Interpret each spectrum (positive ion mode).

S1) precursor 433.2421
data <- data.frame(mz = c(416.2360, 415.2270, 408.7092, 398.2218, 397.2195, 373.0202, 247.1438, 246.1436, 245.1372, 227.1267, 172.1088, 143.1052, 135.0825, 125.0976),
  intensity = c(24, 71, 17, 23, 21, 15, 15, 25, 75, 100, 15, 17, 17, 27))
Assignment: Composition C21H37O9+; not identified further. A better scan would help confirm this. Retention 267 s.

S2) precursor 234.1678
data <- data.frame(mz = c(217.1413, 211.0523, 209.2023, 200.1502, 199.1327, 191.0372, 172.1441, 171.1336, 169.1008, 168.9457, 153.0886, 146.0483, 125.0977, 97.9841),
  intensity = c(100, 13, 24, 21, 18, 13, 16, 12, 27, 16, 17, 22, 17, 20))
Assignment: Composition C11H24NO4+; not identified further. A better scan would help confirm this. Much of the strong signal is not assigned to this ion. Retention 267 s.

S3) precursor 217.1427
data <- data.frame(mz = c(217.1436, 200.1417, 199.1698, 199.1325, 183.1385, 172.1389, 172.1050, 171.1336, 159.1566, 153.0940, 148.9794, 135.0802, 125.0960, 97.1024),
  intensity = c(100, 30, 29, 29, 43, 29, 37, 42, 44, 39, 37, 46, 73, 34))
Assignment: Likely formula C11H20O4 ([M+H]+, ion C11H21O4+). Retention 268 s.

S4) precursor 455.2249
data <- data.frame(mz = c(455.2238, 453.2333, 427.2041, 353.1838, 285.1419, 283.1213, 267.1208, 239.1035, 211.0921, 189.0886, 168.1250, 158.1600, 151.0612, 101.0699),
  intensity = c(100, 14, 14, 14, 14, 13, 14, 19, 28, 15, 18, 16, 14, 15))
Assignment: Best ion formula, uncertain: C21H36NaO9+. Another ion of the same compound would help confirm this. Retention 268 s.

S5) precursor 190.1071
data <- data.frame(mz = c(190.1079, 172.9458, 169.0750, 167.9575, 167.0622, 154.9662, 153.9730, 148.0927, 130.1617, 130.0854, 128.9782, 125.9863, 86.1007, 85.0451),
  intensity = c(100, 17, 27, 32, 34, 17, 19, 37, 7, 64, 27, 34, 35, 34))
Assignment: Best ion formula, uncertain: C8H16NO4+. A better scan would help confirm this. Much of the strong signal is not assigned to this ion. Retention 273 s.

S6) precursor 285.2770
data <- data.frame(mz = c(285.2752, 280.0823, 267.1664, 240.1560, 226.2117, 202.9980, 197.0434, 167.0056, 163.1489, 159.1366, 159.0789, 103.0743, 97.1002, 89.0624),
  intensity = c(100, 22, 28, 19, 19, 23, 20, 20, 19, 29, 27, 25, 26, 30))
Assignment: Small ions: 97.1002 C7H13+. Formula: undetermined. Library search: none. Retention 273 s.

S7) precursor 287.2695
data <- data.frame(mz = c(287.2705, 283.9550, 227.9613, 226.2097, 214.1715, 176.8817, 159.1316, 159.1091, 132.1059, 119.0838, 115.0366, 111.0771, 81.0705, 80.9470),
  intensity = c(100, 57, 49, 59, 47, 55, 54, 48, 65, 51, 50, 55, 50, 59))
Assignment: Best ion formula, uncertain: C16H35N2O2+. A better scan would help confirm this. Much of the strong signal is not assigned to this ion. Retention 278 s.

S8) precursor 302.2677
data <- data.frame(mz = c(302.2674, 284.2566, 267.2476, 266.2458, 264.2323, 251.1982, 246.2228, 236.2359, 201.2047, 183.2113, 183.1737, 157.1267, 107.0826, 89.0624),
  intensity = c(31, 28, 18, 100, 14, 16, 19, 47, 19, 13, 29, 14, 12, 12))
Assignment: Best ion formula, uncertain: C17H36NO3+. A better scan would help confirm this. Retention 279 s.
Annotated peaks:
- 302.2674 = C17H36NO3+ (precursor)
- 284.2566 = C17H34NO2+ (H2O lost)
- 266.2458 = C17H32NO+ (2 H2O lost)
- 236.2359 = C16H30N+ (CH6O3 lost)
- 183.2113 = C13H27+ (C4H9NO3 lost)
- 183.1737 = C12H23O+ (C5H13NO2 lost)
Ranked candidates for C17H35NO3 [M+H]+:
- 2-dodecyl-5-(hydroxymethyl)pyrrolidine-3,4-diol, CCCCCCCCCCCCC1NC(CO)C(O)C1O: 6%
- 2-(hydroxymethyl)-6-undecylpiperidine-3,4-diol, CCCCCCCCCCCC1CC(O)C(O)C(CO)N1: 5%
- 14-(2-hydroxypropylamino)tetradecanoic acid, CC(O)CNCCCCCCCCCCCCCC(=O)O: 4%
- other: 85%

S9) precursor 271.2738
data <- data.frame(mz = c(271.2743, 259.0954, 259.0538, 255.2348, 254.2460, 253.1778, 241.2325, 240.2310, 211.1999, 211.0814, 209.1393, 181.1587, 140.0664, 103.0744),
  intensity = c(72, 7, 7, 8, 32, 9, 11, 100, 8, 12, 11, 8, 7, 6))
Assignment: Tentatively putrescine-C12:0, CCCCCCCCCCCC(=O)NCCCCN or a related isomer (C16H34N2O, [M+H]+). A better scan would help confirm this. Retention 285 s.
Annotated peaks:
- 271.2743 = C16H35N2O+ (precursor)
- 254.2460 = C16H32NO+ (NH3 lost)
- 240.2310 = C15H30NO+ (CH5N lost)

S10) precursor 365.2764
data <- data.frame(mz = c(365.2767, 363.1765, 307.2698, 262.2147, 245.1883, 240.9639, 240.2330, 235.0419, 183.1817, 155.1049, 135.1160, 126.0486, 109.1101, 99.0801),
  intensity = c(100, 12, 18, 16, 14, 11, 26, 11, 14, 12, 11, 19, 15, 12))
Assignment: Tentatively Lauramidopropyl betaine, CCCCCCCCCCCC(=O)NCCC[N+](C)(C)CC(=O)[O-] or a related isomer (C19H38N2O3, [M+Na]+). Retention 287 s.

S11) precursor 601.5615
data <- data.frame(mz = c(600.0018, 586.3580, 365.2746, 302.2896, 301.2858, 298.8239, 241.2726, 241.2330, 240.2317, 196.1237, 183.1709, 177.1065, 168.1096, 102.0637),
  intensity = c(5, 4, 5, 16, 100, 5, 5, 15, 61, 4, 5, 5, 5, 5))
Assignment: Best ion formula, uncertain: C34H73N4O4+. Another ion of the same compound would help confirm this. Retention 288 s.
Annotated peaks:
- 301.2858 = C17H37N2O2+
- 240.2317 = C15H30NO+

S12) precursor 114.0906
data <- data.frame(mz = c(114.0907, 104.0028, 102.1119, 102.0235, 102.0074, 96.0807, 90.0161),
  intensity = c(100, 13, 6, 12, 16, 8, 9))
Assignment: Composition C6H12NO+; not identified further. A better scan would help confirm this. Retention 290 s.

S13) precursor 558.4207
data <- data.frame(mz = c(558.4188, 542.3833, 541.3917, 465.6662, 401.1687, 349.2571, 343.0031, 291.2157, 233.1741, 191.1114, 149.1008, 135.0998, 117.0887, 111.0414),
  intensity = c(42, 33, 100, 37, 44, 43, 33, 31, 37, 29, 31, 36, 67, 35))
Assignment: Best ion formula, uncertain: C27H60NO10+. Another ion of the same compound would help confirm this. Much of the strong signal is not assigned to this ion. Retention 291 s.

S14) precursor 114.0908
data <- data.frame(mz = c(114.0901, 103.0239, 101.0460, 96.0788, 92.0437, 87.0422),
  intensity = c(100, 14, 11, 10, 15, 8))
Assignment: Best ion formula, uncertain: C6H12NO+. A better scan would help confirm this. Retention 292 s.

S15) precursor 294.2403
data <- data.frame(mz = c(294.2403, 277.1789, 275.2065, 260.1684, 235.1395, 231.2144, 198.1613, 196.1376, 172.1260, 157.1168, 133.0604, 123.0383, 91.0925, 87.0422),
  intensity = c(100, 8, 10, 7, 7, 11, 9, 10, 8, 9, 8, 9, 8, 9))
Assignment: Composition C16H33NNaO2+; not identified further. Another ion of the same compound would help confirm this. Retention 298 s.

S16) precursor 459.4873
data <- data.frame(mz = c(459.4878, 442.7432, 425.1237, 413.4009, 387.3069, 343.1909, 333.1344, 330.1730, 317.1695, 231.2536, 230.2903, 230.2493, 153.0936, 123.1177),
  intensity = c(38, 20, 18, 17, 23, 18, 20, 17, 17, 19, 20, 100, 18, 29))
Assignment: Best ion formula, uncertain: C28H63N2O2+. A better scan would help confirm this. Much of the strong signal is not assigned to this ion. Retention 306 s.

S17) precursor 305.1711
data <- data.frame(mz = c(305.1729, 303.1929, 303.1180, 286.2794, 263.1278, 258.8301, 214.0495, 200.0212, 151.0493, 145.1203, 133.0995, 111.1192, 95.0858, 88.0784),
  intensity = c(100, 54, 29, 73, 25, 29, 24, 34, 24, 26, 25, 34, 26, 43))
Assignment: Small ions: 95.0858 C7H11+. Formula: undetermined. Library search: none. Retention 309 s.

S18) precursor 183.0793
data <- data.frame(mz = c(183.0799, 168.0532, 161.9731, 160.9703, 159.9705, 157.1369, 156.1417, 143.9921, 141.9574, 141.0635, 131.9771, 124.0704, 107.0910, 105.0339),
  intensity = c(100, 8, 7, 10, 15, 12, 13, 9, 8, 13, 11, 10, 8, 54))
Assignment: Composition C13H11O+; not identified further. A better scan would help confirm this. Retention 309 s.

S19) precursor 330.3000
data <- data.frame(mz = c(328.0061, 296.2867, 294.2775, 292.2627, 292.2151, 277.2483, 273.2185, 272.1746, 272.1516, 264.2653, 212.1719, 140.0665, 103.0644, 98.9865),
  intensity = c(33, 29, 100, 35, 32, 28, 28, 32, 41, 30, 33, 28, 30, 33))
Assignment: Neutral losses: 2 H2O to 294.2775. Formula: undetermined. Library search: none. Retention 313 s.

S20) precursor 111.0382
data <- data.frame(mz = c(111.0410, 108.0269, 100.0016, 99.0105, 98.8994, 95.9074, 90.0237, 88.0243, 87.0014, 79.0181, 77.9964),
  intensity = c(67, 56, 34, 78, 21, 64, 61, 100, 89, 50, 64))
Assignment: Formula: undetermined. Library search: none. Retention 316 s.

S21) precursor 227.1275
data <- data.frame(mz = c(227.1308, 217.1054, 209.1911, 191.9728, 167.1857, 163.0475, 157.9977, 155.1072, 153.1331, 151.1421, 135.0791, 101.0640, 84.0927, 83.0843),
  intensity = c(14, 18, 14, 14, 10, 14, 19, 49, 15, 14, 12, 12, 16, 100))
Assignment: Likely formula C12H18O4 ([M+H]+, ion C12H19O4+). A better scan would help confirm this. Retention 318 s.
Annotated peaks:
- 155.1072 = C9H15O2+ (C3H4O2 lost)
- 135.0791 = C9H11O+ (C3H8O3 lost)
- 83.0843 = C6H11+ (C6H8O4 lost)
Ranked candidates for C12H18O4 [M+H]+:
- 1,6-Bis(acryloyloxy)hexane, C=CC(=O)OCCCCCCOC(=O)C=C: 11%
- (3-methyl-5-prop-2-enoyloxypentyl) prop-2-enoate, C=CC(=O)OCCC(C)CCOC(=O)C=C: 5%
- other: 84%

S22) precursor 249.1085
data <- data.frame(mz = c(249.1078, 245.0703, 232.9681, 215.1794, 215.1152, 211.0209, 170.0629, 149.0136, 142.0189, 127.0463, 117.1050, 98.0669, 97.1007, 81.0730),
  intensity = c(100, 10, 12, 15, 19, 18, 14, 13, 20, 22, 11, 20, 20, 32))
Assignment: Best ion formula, uncertain: C12H18NaO4+. Another ion of the same compound would help confirm this. Much of the strong signal is not assigned to this ion. Retention 320 s.

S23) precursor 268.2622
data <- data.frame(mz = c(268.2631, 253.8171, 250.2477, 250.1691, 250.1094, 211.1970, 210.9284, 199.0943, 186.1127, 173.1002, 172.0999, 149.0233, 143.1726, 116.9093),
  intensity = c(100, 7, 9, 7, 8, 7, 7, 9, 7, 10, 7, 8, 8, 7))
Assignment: Best ion formula, uncertain: C17H34NO+. A better scan would help confirm this. Retention 321 s.

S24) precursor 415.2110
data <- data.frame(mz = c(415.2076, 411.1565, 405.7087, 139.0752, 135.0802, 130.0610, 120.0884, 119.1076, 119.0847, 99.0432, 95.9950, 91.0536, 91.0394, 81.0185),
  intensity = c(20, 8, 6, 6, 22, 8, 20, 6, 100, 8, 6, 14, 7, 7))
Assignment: Likely formula C24H30O6 ([M+H]+, ion C24H31O6+). Retention 323 s.
Annotated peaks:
- 415.2076 = C24H31O6+ (precursor)
- 139.0752 = C8H11O2+
- 135.0802 = C9H11O+
- 119.1076 = C6H15O2+
- 119.0847 = C9H11+
- 99.0432 = C5H7O2+
- 91.0536 = C7H7+
- 91.0394 = C3H7O3+
- 81.0185 = CH5O4+

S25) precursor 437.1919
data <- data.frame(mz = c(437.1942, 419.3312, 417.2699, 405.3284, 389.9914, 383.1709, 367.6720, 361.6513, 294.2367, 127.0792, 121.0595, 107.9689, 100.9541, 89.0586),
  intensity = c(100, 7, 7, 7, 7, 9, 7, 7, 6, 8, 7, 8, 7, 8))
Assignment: Best ion formula, uncertain: C24H30NaO6+. Another ion of the same compound would help confirm this. Retention 323 s.

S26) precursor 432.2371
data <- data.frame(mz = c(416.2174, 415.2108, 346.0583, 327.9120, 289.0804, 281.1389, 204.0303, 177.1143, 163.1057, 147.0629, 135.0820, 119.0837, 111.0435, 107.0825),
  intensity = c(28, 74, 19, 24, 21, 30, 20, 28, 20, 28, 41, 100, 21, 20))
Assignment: Composition C24H34NO6+; not identified further. A better scan would help confirm this. Much of the strong signal is not assigned to this ion. Retention 323 s.

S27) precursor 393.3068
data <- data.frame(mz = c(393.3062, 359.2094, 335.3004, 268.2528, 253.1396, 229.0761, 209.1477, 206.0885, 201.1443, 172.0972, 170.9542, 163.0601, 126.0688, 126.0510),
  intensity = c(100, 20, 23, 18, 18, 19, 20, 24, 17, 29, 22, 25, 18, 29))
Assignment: Composition C21H42N2NaO3+; not identified further. Another ion of the same compound would help confirm this. Retention 323 s.

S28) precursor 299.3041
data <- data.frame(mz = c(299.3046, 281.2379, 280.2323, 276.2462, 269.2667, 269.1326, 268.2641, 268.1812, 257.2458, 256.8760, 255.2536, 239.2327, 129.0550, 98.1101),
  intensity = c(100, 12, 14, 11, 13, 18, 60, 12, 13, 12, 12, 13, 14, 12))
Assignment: Best ion formula, uncertain: C18H39N2O+. A better scan would help confirm this. Retention 323 s.

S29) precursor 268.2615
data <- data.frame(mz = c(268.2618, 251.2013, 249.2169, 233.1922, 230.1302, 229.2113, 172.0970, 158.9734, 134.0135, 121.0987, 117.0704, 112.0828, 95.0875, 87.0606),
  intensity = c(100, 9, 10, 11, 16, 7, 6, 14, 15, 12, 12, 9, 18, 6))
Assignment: Best ion formula, uncertain: C17H34NO+. A better scan would help confirm this. Retention 324 s.

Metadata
Organism: Homo sapiens
Instrument: maXis
Clinical group: healthy
Treatment: personal products before study
Material: skin swab, Arm
Time: week 0
Method: C18 positive ESI, maXis Q-TOF
Project: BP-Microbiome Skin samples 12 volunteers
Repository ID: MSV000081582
